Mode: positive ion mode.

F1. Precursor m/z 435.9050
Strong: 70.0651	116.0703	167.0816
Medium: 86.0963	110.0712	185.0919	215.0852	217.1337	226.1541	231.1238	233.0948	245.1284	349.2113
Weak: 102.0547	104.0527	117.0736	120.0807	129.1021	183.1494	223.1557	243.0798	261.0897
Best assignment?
Small ions: 116.0703 C5H10NO2+, 110.0712 C5H8N3+, 102.0547 C4H8NO2+, 86.0963 C5H12N+, 70.0651 C4H8N+. Often a marker: 110.0712 (histidine immonium), 86.0963 (leucine or isoleucine immonium), 70.0651 (proline immonium); isomers are possible. No formula scored well. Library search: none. Retention 5.3 min.

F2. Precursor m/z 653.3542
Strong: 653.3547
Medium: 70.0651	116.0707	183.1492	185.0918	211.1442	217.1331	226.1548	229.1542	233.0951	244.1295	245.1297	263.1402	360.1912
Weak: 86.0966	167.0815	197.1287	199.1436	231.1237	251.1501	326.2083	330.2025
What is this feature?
Small ions: 116.0707 C5H10NO2+, 86.0966 C5H12N+, 70.0651 C4H8N+. Often a marker: 86.0966 (leucine or isoleucine immonium), 70.0651 (proline immonium); isomers are possible. No formula scored well. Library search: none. Retention 5.4 min.

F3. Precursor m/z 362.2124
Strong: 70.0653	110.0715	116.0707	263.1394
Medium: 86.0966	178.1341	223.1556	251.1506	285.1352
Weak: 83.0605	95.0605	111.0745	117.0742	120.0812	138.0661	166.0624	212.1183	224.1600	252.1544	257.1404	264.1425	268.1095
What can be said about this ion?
Small ions: 138.0661 C6H8N3O+, 116.0707 C5H10NO2+, 86.0966 C5H12N+, 70.0653 C4H8N+. Often a marker: 86.0966 (leucine or isoleucine immonium), 70.0653 (proline immonium); isomers are possible. No formula scored well. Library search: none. Retention 5.4 min.

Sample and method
Mass spectrometer: impact
Treatment: untreated control
Medium: LB
Run type: medium control
Project: Burkholderia trimethoprim LB
